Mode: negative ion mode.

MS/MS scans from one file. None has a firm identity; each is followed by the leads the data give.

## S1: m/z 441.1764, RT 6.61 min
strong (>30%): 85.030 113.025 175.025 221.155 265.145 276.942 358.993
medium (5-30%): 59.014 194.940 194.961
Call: Likely formula C21H30O10 ([M-H]-, ion C21H29O10-). (p = 0.82).
Peak formulas, by exact mass: 265.145 = C15H21O4- loss of C6H8O6 | 221.155 = C14H21O2- | 175.025 = C6H7O6- | 113.025 = C5H5O3- | 85.030 = C4H5O2- | 59.014 = C2H3O2-

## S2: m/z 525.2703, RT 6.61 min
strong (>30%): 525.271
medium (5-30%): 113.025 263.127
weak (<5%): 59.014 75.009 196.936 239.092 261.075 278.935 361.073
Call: Best ion formula, uncertain: C27H41O10-.

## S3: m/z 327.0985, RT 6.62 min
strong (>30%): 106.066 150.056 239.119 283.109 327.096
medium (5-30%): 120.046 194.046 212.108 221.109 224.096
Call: Likely formula C17H16N2O5 ([M-H]-, ion C17H15N2O5-). (p = 0.84).
Peak formulas, by exact mass: 327.096 = C17H15N2O5- precursor | 283.109 = C16H15N2O3- loss of CO2 | 239.119 = C15H15N2O- loss of C2O4 | 221.109 = C15H13N2- loss of C2H2O5 | 212.108 = C14H14NO- loss of C3HNO4 | 194.046 = C9H8NO4- loss of C8H7NO | 150.056 = C8H8NO2- loss of C9H7NO3 | 120.046 = C7H6NO- | 106.066 = C7H8N-
Candidates for C17H16N2O5 [M-H]-, with the chance of each: CN(C(=O)N(C)c1ccc(C(=O)O)cc1)c1ccc(C(=O)O)cc1 (0.09) | O=C(NCc1cccc(C(=O)O)c1)NCc1cccc(C(=O)O)c1 (0.06) | CN(C(=O)N(C)c1cccc(C(=O)O)c1)c1cccc(C(=O)O)c1 (0.03) | not listed (0.82)

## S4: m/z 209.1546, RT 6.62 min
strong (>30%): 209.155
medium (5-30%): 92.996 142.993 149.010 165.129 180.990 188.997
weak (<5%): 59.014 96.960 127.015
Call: Likely formula C13H22O2 ([M-H]-, ion C13H21O2-).

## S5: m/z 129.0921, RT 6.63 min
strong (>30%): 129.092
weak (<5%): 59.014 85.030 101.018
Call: Likely formula C7H14O2 ([M-H]-, ion C7H13O2-). (p = 0.96).
Peak formulas, by exact mass: 129.092 = C7H13O2- precursor | 85.030 = C4H5O2- loss of C3H8 | 59.014 = C2H3O2- loss of C5H10

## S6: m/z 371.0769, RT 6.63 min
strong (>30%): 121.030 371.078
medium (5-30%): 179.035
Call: Likely formula C19H16O8 ([M-H]-, ion C19H15O8-). (p = 0.88).
Peak formulas, by exact mass: 371.078 = C19H15O8- precursor | 179.035 = C9H7O4- loss of C10H8O4 | 121.030 = C7H5O2-
Candidates for C19H16O8 [M-H]-, with the chance of each: 2,3-dibenzoyloxy-4-methoxy-4-oxobutanoic acid, COC(=O)C(OC(=O)c1ccccc1)C(OC(=O)c1ccccc1)C(=O)O (0.20) | not listed (0.80)

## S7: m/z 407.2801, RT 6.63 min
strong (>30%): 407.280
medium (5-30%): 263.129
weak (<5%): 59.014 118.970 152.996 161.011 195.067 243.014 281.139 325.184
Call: Likely formula C24H40O5 ([M-H]-, ion C24H39O5-).

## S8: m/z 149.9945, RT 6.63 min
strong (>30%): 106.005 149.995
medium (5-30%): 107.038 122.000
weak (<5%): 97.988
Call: Likely formula C5HN3O3 ([M-H]-, ion C5N3O3-). (p = 0.82).
Peak formulas, by exact mass: 149.995 = C5N3O3- precursor | 122.000 = C4N3O2- loss of CO | 106.005 = C4N3O- loss of CO2
Candidates for C5HN3O3 [M-H]-, with the chance of each: [1,3]oxazolo[5,4-d]pyrimidine-2,5-dione, O=C1N=CC2=NC(=O)OC2=N1 (0.06) | [1,2]oxazolo[3,4-d]pyridazine-3,7-dione, O=C1N=NC=C2C(=O)ON=C12 (0.05) | not listed (0.89)

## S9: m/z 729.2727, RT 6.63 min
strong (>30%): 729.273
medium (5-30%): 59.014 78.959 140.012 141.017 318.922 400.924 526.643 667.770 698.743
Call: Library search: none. Formula: undetermined.

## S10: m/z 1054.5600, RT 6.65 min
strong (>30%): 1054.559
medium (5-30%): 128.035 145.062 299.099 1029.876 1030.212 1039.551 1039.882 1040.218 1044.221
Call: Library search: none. Formula: undetermined.

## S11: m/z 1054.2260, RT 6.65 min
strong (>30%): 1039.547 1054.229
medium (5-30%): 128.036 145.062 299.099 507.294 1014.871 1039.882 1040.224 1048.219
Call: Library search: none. Formula: undetermined.

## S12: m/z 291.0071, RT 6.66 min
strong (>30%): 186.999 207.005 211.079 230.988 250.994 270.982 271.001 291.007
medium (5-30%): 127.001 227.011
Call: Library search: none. Formula: undetermined. Neutral losses: HF to 271.001.

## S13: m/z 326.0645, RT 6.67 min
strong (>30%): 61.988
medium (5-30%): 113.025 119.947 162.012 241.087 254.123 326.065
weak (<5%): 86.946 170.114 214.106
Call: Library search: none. Formula candidates: C10H17NO9P- (score 0.56, explains 52%); C15H11F3NO4- (score 0.32, explains 52%).

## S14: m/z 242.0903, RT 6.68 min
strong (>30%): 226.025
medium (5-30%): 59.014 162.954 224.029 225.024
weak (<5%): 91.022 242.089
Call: Composition C15H13O3-; not identified further. The selected precursor is its M+1 isotope peak.

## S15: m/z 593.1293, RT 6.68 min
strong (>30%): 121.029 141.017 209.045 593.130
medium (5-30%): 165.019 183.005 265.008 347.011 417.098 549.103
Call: Likely formula C30H26O13 ([M-H]-, ion C30H25O13-). (p = 0.89).
Peak formulas, by exact mass: 593.130 = C30H25O13- precursor | 549.103 = C28H21O12- loss of C2H4O | 417.098 = C24H17O7- loss of C6H8O6 | 209.045 = C10H9O5- | 165.019 = C8H5O4- | 121.029 = C7H5O2-
Candidates for C30H26O13 [M-H]-, with the chance of each: O=C(O)c1ccc(C(=O)OCCOC(=O)c2ccc(C(=O)OCCOC(=O)c3ccc(C(=O)OCCO)cc3)cc2)cc1 (0.29) | not listed (0.71)

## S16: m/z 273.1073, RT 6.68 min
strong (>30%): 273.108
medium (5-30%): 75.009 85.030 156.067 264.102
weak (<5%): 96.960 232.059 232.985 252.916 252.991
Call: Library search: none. Formula: undetermined.

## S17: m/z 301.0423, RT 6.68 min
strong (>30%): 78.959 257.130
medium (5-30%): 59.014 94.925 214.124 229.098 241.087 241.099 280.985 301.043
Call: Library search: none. Formula: undetermined.

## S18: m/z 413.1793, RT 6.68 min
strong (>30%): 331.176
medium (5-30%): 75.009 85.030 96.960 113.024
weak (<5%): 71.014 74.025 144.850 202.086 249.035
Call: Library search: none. Formula: undetermined.

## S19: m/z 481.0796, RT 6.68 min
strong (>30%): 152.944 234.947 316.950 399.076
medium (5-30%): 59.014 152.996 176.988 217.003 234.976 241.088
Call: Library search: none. Formula: undetermined.

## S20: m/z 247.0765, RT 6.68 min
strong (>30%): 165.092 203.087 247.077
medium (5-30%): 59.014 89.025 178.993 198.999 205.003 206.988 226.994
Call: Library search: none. Formula: undetermined. Neutral losses: CO2 to 203.087.

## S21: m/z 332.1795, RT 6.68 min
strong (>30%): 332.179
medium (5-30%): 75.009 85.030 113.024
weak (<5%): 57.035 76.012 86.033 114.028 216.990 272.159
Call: Likely formula C16H28O7 ([M-H]-, ion C16H27O7-). The selected precursor is its M+1 isotope peak. (p = 0.90)

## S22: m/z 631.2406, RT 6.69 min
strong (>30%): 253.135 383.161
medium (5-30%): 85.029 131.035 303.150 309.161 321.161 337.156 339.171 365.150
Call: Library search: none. Formula candidates: C33H35N4O9- (score 0.19, explains 88%).

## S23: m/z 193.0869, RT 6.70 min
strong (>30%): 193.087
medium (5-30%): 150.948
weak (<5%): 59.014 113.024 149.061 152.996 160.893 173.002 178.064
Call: Likely formula C11H14O3 ([M-H]-, ion C11H13O3-).

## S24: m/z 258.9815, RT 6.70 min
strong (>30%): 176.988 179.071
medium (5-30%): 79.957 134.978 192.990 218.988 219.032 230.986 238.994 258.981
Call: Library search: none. Formula: undetermined. Neutral losses: CO to 230.986.

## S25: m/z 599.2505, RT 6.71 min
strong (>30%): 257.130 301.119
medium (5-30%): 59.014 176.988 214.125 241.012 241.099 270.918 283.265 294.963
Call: Best ion formula, uncertain: C33H35N4O7-. (p = 0.60).
Peak formulas, by exact mass: 301.119 = C16H17N2O4- | 257.130 = C15H17N2O2- | 241.099 = C14H13N2O2- | 214.125 = C14H16NO- | 59.014 = C2H3O2-

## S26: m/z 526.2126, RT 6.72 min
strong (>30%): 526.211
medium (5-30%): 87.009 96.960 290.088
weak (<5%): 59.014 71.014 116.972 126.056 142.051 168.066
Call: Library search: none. Formula candidates: C25H36NO9S- (score 0.20, explains 87%).

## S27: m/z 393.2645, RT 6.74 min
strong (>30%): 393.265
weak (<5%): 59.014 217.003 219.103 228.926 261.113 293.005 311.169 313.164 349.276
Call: Likely formula C23H38O5 ([M-H]-, ion C23H37O5-).

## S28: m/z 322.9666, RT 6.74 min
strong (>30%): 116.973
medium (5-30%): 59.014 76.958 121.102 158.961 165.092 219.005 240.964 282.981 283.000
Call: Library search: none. Formula: undetermined.

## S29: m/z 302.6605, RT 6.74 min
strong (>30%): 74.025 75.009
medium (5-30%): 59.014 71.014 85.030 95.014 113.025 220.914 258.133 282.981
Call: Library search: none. Formula: undetermined.

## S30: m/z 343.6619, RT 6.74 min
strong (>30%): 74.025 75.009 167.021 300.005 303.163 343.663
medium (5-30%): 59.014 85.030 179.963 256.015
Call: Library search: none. Formula: undetermined.
